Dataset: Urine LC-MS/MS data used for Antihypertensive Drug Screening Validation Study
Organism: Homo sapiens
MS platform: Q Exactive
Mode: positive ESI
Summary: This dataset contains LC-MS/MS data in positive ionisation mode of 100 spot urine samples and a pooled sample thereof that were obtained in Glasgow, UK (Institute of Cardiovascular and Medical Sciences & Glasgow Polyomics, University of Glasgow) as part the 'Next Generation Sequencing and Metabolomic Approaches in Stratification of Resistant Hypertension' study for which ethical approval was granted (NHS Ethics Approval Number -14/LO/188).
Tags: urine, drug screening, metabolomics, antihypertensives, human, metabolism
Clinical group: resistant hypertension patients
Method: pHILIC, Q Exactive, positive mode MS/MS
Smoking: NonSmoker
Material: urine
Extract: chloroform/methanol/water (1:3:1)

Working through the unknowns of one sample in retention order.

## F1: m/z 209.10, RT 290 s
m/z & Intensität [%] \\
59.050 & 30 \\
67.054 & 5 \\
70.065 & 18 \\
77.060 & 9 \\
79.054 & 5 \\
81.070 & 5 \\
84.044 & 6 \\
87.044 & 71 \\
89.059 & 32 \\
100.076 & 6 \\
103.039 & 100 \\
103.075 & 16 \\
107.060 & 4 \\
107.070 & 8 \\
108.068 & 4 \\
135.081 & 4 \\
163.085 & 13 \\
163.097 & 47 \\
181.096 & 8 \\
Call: Fragments with one fitting formula: 107.070 C4H11O3+, 103.075 C5H11O2+, 103.039 C4H7O3+, 89.059 C4H9O2+, 84.044 C4H6NO+, 77.060 C3H9O2+, 70.065 C4H8N+, 59.050 C3H7O+. Often a marker: 89.059 (polyethylene glycol unit), 70.065 (proline immonium); isomers are possible.

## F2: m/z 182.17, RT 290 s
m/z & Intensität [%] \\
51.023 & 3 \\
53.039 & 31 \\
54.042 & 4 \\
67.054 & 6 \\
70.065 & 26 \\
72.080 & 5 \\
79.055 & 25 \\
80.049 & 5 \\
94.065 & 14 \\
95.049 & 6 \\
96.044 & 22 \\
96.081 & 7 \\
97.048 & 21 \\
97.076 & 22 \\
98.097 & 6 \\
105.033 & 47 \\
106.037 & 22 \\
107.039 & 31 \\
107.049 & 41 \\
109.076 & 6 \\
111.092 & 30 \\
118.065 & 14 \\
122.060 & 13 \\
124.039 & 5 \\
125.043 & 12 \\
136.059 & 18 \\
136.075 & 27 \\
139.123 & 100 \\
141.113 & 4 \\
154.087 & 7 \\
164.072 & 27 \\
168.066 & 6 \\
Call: No annotation.

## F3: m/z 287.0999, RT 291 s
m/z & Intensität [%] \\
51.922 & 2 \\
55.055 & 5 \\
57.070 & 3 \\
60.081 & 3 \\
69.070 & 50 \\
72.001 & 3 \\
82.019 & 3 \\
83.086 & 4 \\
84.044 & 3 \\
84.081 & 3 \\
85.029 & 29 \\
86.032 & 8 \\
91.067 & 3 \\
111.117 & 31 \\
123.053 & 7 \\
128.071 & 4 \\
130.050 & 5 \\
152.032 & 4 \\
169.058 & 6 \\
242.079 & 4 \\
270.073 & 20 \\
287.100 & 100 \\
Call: Fragments with one fitting formula: 130.050 C5H8NO3+, 85.029 C4H5O2+, 84.081 C5H10N+, 84.044 C4H6NO+, 83.086 C6H11+, 69.070 C5H9+, 60.081 C3H10N+, 57.070 C4H9+, 55.055 C4H7+. Often a marker: 85.029 (the acylcarnitine marker); isomers are possible.

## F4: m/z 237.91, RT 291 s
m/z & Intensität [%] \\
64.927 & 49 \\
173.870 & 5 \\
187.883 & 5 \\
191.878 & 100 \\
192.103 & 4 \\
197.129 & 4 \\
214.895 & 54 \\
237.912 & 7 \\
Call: Reads as inorganic or metal-containing ion.

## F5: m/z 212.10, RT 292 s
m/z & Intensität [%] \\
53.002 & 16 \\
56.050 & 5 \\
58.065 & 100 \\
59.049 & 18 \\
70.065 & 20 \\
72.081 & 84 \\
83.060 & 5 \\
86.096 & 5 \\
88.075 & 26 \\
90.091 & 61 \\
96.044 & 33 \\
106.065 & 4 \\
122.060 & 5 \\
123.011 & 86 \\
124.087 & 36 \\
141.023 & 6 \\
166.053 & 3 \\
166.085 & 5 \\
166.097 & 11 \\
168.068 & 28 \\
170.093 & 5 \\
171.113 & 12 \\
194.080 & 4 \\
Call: Fragments with one fitting formula: 170.093 C7H12N3O2+, 90.091 C4H12NO+, 88.075 C4H10NO+, 72.081 C4H10N+, 70.065 C4H8N+, 59.049 C3H7O+, 58.065 C3H8N+. Often a marker: 70.065 (proline immonium); isomers are possible.

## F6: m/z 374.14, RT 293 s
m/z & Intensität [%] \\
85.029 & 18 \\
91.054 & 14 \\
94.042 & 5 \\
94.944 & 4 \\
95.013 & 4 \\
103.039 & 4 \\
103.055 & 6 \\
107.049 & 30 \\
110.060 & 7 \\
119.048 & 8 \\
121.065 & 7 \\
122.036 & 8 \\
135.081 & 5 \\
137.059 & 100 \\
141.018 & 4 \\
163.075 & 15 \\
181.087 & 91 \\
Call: Fragments with one fitting formula: 121.065 C8H9O+, 110.060 C6H8NO+, 107.049 C7H7O+, 103.055 C8H7+, 91.054 C7H7+, 85.029 C4H5O2+.

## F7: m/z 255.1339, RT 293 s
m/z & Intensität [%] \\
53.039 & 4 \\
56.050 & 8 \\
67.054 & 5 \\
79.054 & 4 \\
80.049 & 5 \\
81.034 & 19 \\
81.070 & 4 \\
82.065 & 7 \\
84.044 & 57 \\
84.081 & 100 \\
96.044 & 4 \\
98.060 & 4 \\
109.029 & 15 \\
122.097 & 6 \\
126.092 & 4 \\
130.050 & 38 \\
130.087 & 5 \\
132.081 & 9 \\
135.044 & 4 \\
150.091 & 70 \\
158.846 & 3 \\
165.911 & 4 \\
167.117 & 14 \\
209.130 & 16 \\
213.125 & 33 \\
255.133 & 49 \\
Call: Fragments with one fitting formula: 150.091 C9H12NO+, 132.081 C9H10N+, 130.050 C5H8NO3+, 109.029 C6H5O2+, 84.081 C5H10N+, 84.044 C4H6NO+, 82.065 C5H8N+, 81.034 C5H5O+, 56.050 C3H6N+. Often a marker: 84.081 (lysine or pipecolate immonium), 84.044 (glutamate or glutamine fragment); isomers are possible.

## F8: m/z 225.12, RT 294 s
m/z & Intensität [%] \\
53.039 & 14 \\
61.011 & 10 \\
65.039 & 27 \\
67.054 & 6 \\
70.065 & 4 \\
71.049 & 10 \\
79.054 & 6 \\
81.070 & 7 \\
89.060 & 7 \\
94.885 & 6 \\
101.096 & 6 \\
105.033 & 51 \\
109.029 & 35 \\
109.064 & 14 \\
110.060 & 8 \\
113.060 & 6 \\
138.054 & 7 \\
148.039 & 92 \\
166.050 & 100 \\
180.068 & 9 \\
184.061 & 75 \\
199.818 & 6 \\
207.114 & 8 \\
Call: Fragments with one fitting formula: 113.060 C6H9O2+, 101.096 C6H13O+, 89.060 C4H9O2+, 81.070 C6H9+, 71.049 C4H7O+, 67.054 C5H7+, 53.039 C4H5+.

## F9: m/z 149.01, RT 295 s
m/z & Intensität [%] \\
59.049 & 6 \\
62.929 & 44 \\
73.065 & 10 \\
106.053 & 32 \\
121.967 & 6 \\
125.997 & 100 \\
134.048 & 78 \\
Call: Unassigned.

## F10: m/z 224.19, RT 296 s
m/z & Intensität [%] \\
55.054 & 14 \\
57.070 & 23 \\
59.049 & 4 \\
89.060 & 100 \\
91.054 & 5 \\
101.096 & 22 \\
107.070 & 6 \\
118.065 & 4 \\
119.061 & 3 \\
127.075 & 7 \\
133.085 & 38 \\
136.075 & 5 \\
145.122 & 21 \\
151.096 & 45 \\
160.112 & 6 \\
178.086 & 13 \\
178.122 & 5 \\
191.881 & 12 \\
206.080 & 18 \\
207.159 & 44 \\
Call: Not annotated.

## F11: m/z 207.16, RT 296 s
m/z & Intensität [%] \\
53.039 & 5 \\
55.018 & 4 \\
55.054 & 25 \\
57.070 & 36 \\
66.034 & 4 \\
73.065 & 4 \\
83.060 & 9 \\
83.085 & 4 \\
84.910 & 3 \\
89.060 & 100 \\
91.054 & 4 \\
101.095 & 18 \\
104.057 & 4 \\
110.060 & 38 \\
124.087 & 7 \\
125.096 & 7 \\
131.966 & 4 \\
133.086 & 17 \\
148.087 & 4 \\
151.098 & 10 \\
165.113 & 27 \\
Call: Fragments with one fitting formula: 151.098 C7H11N4+, 133.086 C6H13O3+, 124.087 C6H10N3+, 89.060 C4H9O2+, 83.060 C4H7N2+, 57.070 C4H9+. Often a marker: 133.086 (polyethylene glycol unit), 89.060 (polyethylene glycol unit); isomers are possible.

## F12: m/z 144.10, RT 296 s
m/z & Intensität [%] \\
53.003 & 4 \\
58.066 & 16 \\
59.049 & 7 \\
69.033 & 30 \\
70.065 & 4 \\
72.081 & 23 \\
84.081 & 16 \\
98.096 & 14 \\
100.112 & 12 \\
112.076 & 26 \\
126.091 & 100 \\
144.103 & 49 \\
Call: Fragments with one fitting formula: 100.112 C6H14N+, 98.096 C6H12N+, 72.081 C4H10N+, 69.033 C4H5O+.

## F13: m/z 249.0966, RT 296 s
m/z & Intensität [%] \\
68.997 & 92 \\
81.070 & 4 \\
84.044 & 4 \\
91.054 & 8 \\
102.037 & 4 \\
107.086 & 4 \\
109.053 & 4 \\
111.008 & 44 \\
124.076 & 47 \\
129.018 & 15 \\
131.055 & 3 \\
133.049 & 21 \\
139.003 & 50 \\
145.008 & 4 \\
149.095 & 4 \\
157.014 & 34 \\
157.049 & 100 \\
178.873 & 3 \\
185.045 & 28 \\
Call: Fragments with one fitting formula: 157.049 C7H9O4+, 133.049 C5H9O4+, 129.018 C5H5O4+, 124.076 C7H10NO+.

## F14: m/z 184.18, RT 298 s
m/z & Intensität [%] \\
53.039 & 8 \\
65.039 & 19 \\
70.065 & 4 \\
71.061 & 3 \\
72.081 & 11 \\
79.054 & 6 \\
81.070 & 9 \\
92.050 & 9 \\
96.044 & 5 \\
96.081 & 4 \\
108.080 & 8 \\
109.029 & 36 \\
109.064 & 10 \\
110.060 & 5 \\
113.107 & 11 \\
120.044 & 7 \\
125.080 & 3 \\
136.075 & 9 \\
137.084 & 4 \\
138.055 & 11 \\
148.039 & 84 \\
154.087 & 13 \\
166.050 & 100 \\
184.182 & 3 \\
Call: Fragments with one fitting formula: 81.070 C6H9+, 72.081 C4H10N+, 53.039 C4H5+.

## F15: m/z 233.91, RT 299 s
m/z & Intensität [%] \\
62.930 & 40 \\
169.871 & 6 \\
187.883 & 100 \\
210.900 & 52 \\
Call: Reads as inorganic or metal-containing ion.

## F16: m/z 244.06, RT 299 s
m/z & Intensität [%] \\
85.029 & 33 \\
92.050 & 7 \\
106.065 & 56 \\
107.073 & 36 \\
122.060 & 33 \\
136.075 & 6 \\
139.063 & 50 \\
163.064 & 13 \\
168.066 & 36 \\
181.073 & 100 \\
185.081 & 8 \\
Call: Fragments with one fitting formula: 168.066 C8H10NO3+, 122.060 C7H8NO+, 106.065 C7H8N+, 92.050 C6H6N+, 85.029 C4H5O2+.
